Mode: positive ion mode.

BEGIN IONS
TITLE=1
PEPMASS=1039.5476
599.3944 6 C36H55O7+
581.3850 8 C36H53O6+
568.4087 6
567.4051 14
441.3742 7 C30H49O2+
424.3674 36
423.3627 100 C30H47O+
406.3555 7
405.3521 22 C30H45+
365.3218 6 C27H41+
217.1953 11 C16H25+
203.1799 6 C15H23+
201.1640 6 C15H21+
177.1640 5 C13H21+
147.0653 5 C6H11O4+
145.0498 27 C6H9O4+
141.0187 7 C6H5O4+
127.0390 8 C6H7O3+
END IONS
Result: Likely 3-Rha(1-2)Ara(1-2)GluA-22-DDMP Soyasaponenol B (NMR), CC1=C(O)C(=O)CC(OC2CC(C)(C)CC3C4=CCC5C6(C)CCC(OC7OC(C(=O)O)C(O)C(O)C7OC7OCC(O)C(O)C7OC7OC(C)C(O)C(O)C7O)C(C)(CO)C6CCC5(C)C4(C)CCC23C)O1 or a close isomer (C53H82O20, [M+H]+). Likely class: Organooxygen compounds. It comes off at 5.7 min.
Candidates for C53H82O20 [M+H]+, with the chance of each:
3-Rha(1-2)Ara(1-2)GluA-22-DDMP Soyasaponenol B (NMR), CC1=C(O)C(=O)CC(OC2CC(C)(C)CC3C4=CCC5C6(C)CCC(OC7OC(C(=O)O)C(O)C(O)C7OC7OCC(O)C(O)C7OC7OC(C)C(O)C(O)C7O)C(C)(CO)C6CCC5(C)C4(C)CCC23C)O1 0.80
not listed 0.20

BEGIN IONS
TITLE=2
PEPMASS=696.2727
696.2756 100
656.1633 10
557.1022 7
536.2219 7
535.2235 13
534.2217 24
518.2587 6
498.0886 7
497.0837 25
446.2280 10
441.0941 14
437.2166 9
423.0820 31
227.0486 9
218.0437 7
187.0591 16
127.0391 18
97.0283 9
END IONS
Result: Precursor loses C6H10O5 to 534.2217. Low-mass fragments fit 127.0391 C6H7O3+, 97.0283 C5H5O2+. No formula scored well. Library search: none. It comes off at 4.3 min.

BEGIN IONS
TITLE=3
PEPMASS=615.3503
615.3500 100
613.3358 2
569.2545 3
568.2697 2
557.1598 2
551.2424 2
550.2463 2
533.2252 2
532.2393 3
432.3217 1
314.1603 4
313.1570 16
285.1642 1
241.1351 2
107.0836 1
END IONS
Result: Composition C33H52NaO9+; not identified further. Another ion of the same compound would help confirm this. It comes off at 5.8 min.

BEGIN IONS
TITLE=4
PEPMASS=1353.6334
1031.5898 21
498.2933 25 C37H38O+•
480.2797 36 C37H36+•
462.2706 68
457.3686 62 C30H49O3+
440.3635 17
439.3592 65 C30H47O2+
422.3517 25
421.3463 46 C30H45O+
379.1255 21
361.1130 17 C15H21O10+
247.0819 88 C10H15O7+
187.0614 55
169.0505 100 C8H9O4+
163.0588 25
145.0498 18 C6H9O4+
127.0396 20 C6H7O3+
109.0284 42 C6H5O2+
END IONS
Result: Ion C63H101O31+, likely [M+H]+ of C63H100O31; structure open. It comes off at 4.4 min.
Candidates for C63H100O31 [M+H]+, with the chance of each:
CC(=O)OCC1OC(OC2C(O)COC(OC3C(O)C(C)(C)CC4C5=CCC6C7(C)CCC(OC8OC(C(=O)O)C(O)C(O)C8OC8OC(CO)C(O)C(O)C8OC8OC(CO)C(O)C(O)C8O)C(C)(CO)C7CCC6(C)C5(C)CCC43C)C2O)C(O)C(O)C1OC(C)=O (in silico) 0.07
CC(=O)OCC1OC(OC2C(O)COC(OC3C(O)C(C)(C)CC4C5=CCC6C7(C)CCC(OC8OC(C(=O)O)C(O)C(O)C8OC8OC(CO)C(O)C(O)C8OC8OC(CO)C(O)C(O)C8O)C(C)(CO)C7CCC6(C)C5(C)CCC43C)C2O)C(O)C(OC(C)=O)C1O (in silico) 0.05
not listed 0.88

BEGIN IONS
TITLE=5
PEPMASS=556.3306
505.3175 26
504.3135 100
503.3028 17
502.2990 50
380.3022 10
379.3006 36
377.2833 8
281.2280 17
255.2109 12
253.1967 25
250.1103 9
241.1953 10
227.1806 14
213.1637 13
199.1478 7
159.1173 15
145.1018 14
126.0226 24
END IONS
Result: Composition C29H50NO7S+; not identified further. It comes off at 5.2 min.

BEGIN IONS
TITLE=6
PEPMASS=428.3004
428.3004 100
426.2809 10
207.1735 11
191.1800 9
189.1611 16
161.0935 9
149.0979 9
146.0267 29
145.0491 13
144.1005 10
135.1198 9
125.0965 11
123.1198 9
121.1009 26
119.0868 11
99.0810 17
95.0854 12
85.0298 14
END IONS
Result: Best ion formula, uncertain: C23H42NO6+. It comes off at 4.7 min.

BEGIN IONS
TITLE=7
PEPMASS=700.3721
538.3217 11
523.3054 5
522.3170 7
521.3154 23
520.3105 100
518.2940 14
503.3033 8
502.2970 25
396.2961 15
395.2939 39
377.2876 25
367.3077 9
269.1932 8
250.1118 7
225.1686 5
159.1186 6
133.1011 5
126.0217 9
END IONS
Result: Precursor loses C6H12O6 to 520.3105. Low-mass fragments fit 133.1011 C10H13+. Candidate ion formulas, none certain: C35H58NO11S+ (score 0.14, explains 90%). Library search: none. It comes off at 4.9 min.

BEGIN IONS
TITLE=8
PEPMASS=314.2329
314.2302 19 C17H32NO4+ precursor
269.1273 6
256.1634 6
255.1570 24
255.1133 27
227.1192 34
212.0920 7
211.0899 7
200.1147 6
199.1208 12
191.1146 6
184.1082 6
171.1388 20 C10H19O2+ (loss of C7H13NO2)
157.0485 11
153.1276 17 C10H17O+ (loss of C7H15NO3)
144.1024 13 C7H14NO2+ (loss of C10H18O2)
86.0324 6
85.0283 100 C4H5O2+
END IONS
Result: Composition C17H32NO4+; not identified further. A better scan would help confirm this. It comes off at 4.6 min.

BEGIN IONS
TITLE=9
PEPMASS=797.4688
442.3754 23
441.3708 67
424.3669 30
423.3632 100 C30H47O+
233.1910 11 C16H25O+
221.1924 10
219.1750 15 C15H23O+
217.1952 15 C16H25+
207.1768 13
205.1956 10 C15H25+
203.1799 31 C15H23+
201.1623 12
189.1632 12 C14H21+
187.1496 10
163.0582 17
159.0282 17 C6H7O5+
141.0182 43 C6H5O4+
135.1165 11 C10H15+
END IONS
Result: [M+H]+ of C42H68O14; a weak lead is Soyasaponin III, CC1(C)CC(O)C2(C)CCC3(C)C(=CCC4C5(C)CCC(OC6OC(C(=O)O)C(O)C(O)C6OC6OC(CO)C(O)C(O)C6O)C(C)(CO)C5CCC43C)C2C1 or something close to it. Likely class: Prenol lipids. It comes off at 5.5 min.
Candidates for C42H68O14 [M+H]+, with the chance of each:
Soyasaponin III, CC1(C)CC(O)C2(C)CCC3(C)C(=CCC4C5(C)CCC(OC6OC(C(=O)O)C(O)C(O)C6OC6OC(CO)C(O)C(O)C6O)C(C)(CO)C5CCC43C)C2C1 0.67
CC1(C)CC2C3=CCC4C5(C)CCC(OC6OC(C(=O)O)C(O)C(O)C6OC6OC(CO)C(O)C(O)C6O)C(C)(CO)C5CCC4(C)C3(C)CCC2(C)CC1O 0.07
not listed 0.26

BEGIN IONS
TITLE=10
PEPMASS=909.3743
747.3225 3
586.2775 3
585.2733 6
463.1953 2
462.1950 20
461.1925 64 C23H29N2O8+
443.1822 6 C23H27N2O7+
439.3582 3
301.1425 3
300.1412 19
299.1401 100 C17H19N2O3+
191.1799 2
END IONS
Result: [M+H]+ of C45H56N4O16; a weak lead is C=CC1=C(C)C(=Cc2[nH]c(Cc3[nH]c(C=C4NC(=O)C(C)=C4C=C)c(C)c3CCC(=O)OC3OC(CO)C(O)C(O)C3O)c(CCC(=O)OC3OC(CO)C(O)C(O)C3O)c2C)NC1=O or something close to it. Likely class: Tetrapyrroles and derivatives. It comes off at 4.8 min.
Candidates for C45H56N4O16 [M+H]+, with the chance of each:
C=CC1=C(C)C(=Cc2[nH]c(Cc3[nH]c(C=C4NC(=O)C(C)=C4C=C)c(C)c3CCC(=O)OC3OC(CO)C(O)C(O)C3O)c(CCC(=O)OC3OC(CO)C(O)C(O)C3O)c2C)NC1=O 0.56
C=CC1=C(C)C(=Cc2[nH]c(Cc3c(CCC(=O)OC4OC(CO)C(O)C(O)C4O)c(C)c(C=C4NC(=O)C(C)=C4C=C)n3C3OC(CO)C(O)C(O)C3O)c(CCC(=O)O)c2C)NC1=O (in silico) 0.03
not listed 0.41

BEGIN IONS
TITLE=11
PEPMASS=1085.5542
599.3937 14 C36H55O7+
581.3802 13
567.3981 14
441.3745 10 C30H49O2+
424.3659 26
423.3630 100 C30H47O+
406.3591 12 C30H46+•
405.3505 28 C30H45+
365.3199 7 C27H41+
356.2793 10
321.0850 7
217.1935 13
203.1807 10
177.1623 7
163.0587 21
145.0502 35 C6H9O4+
141.0159 8
127.0376 12
END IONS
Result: Ion C54H85O22+, likely [M+H]+ of C54H84O22; structure open. Likely class: Prenol lipids. Another ion of the same compound would help confirm this. It comes off at 5.6 min.

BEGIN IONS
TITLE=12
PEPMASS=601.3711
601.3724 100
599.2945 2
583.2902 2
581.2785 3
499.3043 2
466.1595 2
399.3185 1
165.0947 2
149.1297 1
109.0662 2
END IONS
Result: Best ion formula, uncertain: C33H54NaO8+. It comes off at 5.8 min.

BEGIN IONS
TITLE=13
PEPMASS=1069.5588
599.3962 9 C36H55O7+
581.3821 9
567.4030 12
441.3736 6 C30H49O2+
425.3683 6
424.3657 34
423.3623 100 C30H47O+
406.3558 7
405.3529 23 C30H45+
365.3213 5 C27H41+
217.1959 10 C16H25+
203.1805 5 C15H23+
201.1642 6 C15H21+
189.1636 5 C14H21+
147.0652 6 C6H11O4+
145.0497 28 C6H9O4+
141.0189 7 C6H5O4+
127.0390 10 C6H7O3+
END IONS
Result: Likely Soyasaponin bg, CC1=C(O)C(=O)CC(OC2CC(C)(C)CC3C4=CCC5C6(C)CCC(OC7OC(C(=O)O)C(O)C(O)C7OC7OC(CO)C(O)C(O)C7OC7OC(C)C(O)C(O)C7O)C(C)(CO)C6CCC5(C)C4(C)CCC23C)O1 or a close isomer (C54H84O21, [M+H]+). It comes off at 5.6 min.
Candidates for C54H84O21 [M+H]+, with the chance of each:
Soyasaponin bg, CC1=C(O)C(=O)CC(OC2CC(C)(C)CC3C4=CCC5C6(C)CCC(OC7OC(C(=O)O)C(O)C(O)C7OC7OC(CO)C(O)C(O)C7OC7OC(C)C(O)C(O)C7O)C(C)(CO)C6CCC5(C)C4(C)CCC23C)O1 0.72
not listed 0.28

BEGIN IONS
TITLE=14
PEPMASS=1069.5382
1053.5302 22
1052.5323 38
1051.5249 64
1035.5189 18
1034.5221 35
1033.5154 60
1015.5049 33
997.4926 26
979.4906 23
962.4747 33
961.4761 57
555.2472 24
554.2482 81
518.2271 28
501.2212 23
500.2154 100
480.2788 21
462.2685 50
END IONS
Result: Precursor loses H2O to 1051.5249, 2 H2O to 1033.5154, 3 H2O to 1015.5049. No formula scored well. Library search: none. It comes off at 4.5 min.

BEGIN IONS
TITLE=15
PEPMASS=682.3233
682.3218 100 C32H53NNaO11S+ precursor
559.3131 3
558.3111 16
557.3091 49 C30H46NaO8+ (loss of C2H7NO3S)
522.2744 10
521.2723 33
520.2709 99 C26H43NNaO6S+ (loss of C6H10O5)
504.2630 3
503.2649 11
502.2612 36 C26H41NNaO5S+ (loss of C6H12O6)
485.2515 5
484.2506 14
464.2723 8
463.2732 3
462.2688 8
395.2585 12 C21H40NaO3S+
203.0546 3
148.0043 41 C2H7NNaO3S+
END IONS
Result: Ion C32H53NNaO11S+, likely [M+Na]+ of C32H53NO11S; structure open. It comes off at 4.6 min.
Candidates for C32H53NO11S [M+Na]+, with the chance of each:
CC(CCC(=O)NCCS(=O)(=O)O)C1CCC2C3C(=O)CC4CC(OC5OC(CO)C(O)C(O)C5O)CCC4(C)C3CCC12C (in silico) 0.14
CC(CCC(=O)NCCS(=O)(=O)O)C1CCC2C3C(OC4OC(CO)C(O)C(O)C4O)CC4CC(=O)CCC4(C)C3CCC12C (in silico) 0.04
not listed 0.82

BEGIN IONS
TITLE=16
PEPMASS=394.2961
394.2950 53 C23H40NO4+ precursor
379.3129 10
191.1817 13
189.1639 6 C14H21+
173.1317 5 C13H17+
149.0989 5
144.1032 17
135.1174 13 C10H15+
123.1188 4
121.1023 14 C9H13+
107.0862 12 C8H11+
105.0712 8
95.0862 10 C7H11+
93.0700 17 C7H9+
91.0535 7 C7H7+
86.0312 8
85.0291 100 C4H5O2+
67.0558 5
END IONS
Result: Best ion formula, uncertain: C23H40NO4+. Another ion of the same compound would help confirm this. It comes off at 5.9 min.

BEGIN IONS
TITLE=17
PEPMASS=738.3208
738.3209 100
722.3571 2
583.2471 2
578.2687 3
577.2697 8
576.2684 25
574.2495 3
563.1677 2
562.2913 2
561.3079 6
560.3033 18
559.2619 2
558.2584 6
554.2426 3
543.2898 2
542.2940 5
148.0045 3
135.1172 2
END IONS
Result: Precursor loses C6H10O5 to 576.2684, C6H12O6 to 558.2584. Low-mass fragments fit 135.1172 C10H15+. No formula scored well. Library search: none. It comes off at 4.9 min.

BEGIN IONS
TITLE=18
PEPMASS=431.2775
431.2769 100 C24H40NaO5+ precursor
353.2290 26 C18H34NaO5+ (loss of C6H6)
335.2107 16
251.1969 16
209.1894 56 C14H25O+
191.1776 73
165.0911 34 C10H13O2+
149.1302 25
144.1026 48
141.1274 19 C9H17O+
135.1158 22
121.0998 48
111.1163 20 C8H15+
109.1002 52
107.0861 24 C8H11+
85.0277 63 C4H5O2+
81.0704 17 C6H9+
79.0537 20 C6H7+
END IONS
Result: Best ion formula, uncertain: C24H40NaO5+. It comes off at 5.3 min.

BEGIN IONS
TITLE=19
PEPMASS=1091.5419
1091.5404 100 C54H84NaO21+ precursor
981.4688 2
979.4325 2
964.4672 2
963.4572 2
817.3801 1 C37H62NaO18+
508.1360 3
507.1321 14 C18H28NaO15+
489.1181 1
427.1233 1 C19H23O11+
424.3668 1
423.3621 5 C30H47O+
405.3515 2 C30H45+
147.0684 2
145.0489 5 C6H9O4+
129.0547 3 C6H9O3+
127.0403 3
85.0282 3 C4H5O2+
END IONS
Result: Likely Soyasaponin bg, CC1=C(O)C(=O)CC(OC2CC(C)(C)CC3C4=CCC5C6(C)CCC(OC7OC(C(=O)O)C(O)C(O)C7OC7OC(CO)C(O)C(O)C7OC7OC(C)C(O)C(O)C7O)C(C)(CO)C6CCC5(C)C4(C)CCC23C)O1 or a close isomer (C54H84O21, [M+Na]+). Likely class: Prenol lipids. It comes off at 5.6 min.
Candidates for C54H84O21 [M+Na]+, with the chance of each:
Soyasaponin bg, CC1=C(O)C(=O)CC(OC2CC(C)(C)CC3C4=CCC5C6(C)CCC(OC7OC(C(=O)O)C(O)C(O)C7OC7OC(CO)C(O)C(O)C7OC7OC(C)C(O)C(O)C7O)C(C)(CO)C6CCC5(C)C4(C)CCC23C)O1 0.77
not listed 0.23

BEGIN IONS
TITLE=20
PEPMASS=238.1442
238.1452 12 C13H20NO3+ precursor
179.1257 9
178.1228 100 C11H16NO+ (loss of C2H4O2)
150.1270 3
149.0819 6
148.0734 14
137.0919 6
136.1121 30 C9H14N+ (loss of C4H6O3)
121.0886 4
109.0642 5 C7H9O+ (loss of C6H11NO2)
91.0560 3
END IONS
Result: Ion C13H20NO3+, likely [M+H]+ of C13H19NO3; structure open. It comes off at 5.0 min.

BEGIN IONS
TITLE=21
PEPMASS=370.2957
370.3008 11
313.2363 15 C18H33O4+ (loss of C3H7N)
311.2182 8
205.0345 4
193.1923 8
158.1175 8 C8H16NO2+
144.1013 12 C7H14NO2+
137.1329 5 C10H17+
100.0437 9
99.0441 100 C5H7O2+
95.0871 5
90.0556 8 C3H8NO2+
85.0289 83 C4H5O2+
END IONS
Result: Ion C21H40NO4+, likely [M]+ of C21H40NO4; structure open. Likely class: Fatty Acyls. It comes off at 6.0 min.

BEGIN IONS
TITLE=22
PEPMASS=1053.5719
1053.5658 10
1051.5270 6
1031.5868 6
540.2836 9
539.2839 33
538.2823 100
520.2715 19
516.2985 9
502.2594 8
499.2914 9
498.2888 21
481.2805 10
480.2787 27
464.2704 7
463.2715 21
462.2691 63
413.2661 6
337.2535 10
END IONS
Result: Composition C52H90N2NaO14S2+; not identified further. Much of the strong signal is not assigned to this ion. It comes off at 4.5 min.

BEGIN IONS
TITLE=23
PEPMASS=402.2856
402.2838 100 C21H40NO6+ precursor
400.2751 8
325.1999 11 C18H29O5+ (loss of C3H11NO)
241.1829 13
199.1701 20 C12H23O2+
181.1583 26 C12H21O+
163.1478 42 C12H19+
155.1443 35
145.0525 6 C9H7NO+•
144.1021 16 C7H14NO2+
137.1326 29 C10H17+
135.1176 7 C10H15+
121.1019 15 C9H13+
107.0853 9 C8H11+
95.0869 22
93.0710 12
85.0292 10 C4H5O2+
81.0714 10
END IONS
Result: Ion C21H40NO6+, likely [M+H]+ of C21H39NO6; structure open. It comes off at 4.7 min.

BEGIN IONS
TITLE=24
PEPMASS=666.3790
622.3842 11
604.3760 14
386.3044 18 C25H40NO2+
349.0861 53
324.1090 9
323.1063 49
282.2795 46 C18H36NO+
275.0676 17
235.0741 14
229.0633 10
217.0613 22 C11H9N2O3+
191.0845 59 C7H15N2O2S+
189.0695 44
175.0603 9
174.0582 100 C7H12NO2S+
160.0431 9 C6H10NO2S+
128.0540 18
122.0599 69 C7H8NO+
END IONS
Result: Best ion formula, uncertain: C34H56N3O8S+. It comes off at 6.2 min.

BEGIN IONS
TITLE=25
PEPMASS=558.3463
506.3191 10
505.3172 32
504.3137 100 C29H46NO4S+ (loss of 3 H2O)
502.3006 13
380.3040 14
379.3002 37 C27H39O+ (loss of C2H13NO6S)
281.2272 9 C21H29+
255.2113 10 C19H27+
254.1999 8
253.1961 17 C19H25+
250.1127 13
241.1960 12 C18H25+
227.1801 11 C17H23+
213.1646 9 C16H21+
171.1177 7 C13H15+
159.1167 13 C12H15+
145.1015 18 C11H13+
126.0213 20 C2H8NO3S+
END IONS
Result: [M+H]+ of C29H51NO7S; a weak lead is CC(CCCC(C)C1CCC2C3C(O)CC4CC(O)CCC4(C)C3CC(O)C12C)C(=O)NCCS(=O)(=O)O or something close to it. Likely class: Steroids and steroid derivatives. It comes off at 5.2 min.
Candidates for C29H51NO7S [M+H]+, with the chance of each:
CC(CCCC(C)C1CCC2C3C(O)CC4CC(O)CCC4(C)C3CC(O)C12C)C(=O)NCCS(=O)(=O)O 0.27
CC(CCCC(C)C1C(O)CC2C3C(O)CC4CC(O)CCC4(C)C3CCC21C)C(=O)NCCS(=O)(=O)O (in silico) 0.06
CC(CCCC(C)C1CCC2C3C(O)CC4CC(O)CC(O)C4(C)C3CCC12C)C(=O)NCCS(=O)(=O)O 0.05
not listed 0.62

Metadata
Source: Acinonyx jubatus
Instrument: maXis
Study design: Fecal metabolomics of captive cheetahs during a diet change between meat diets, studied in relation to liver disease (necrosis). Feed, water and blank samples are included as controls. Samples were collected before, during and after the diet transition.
Sample metadata: treatment: original diet (Special Beef); health: healthy; material: feces; method: C18 positive ESI maXis
Project: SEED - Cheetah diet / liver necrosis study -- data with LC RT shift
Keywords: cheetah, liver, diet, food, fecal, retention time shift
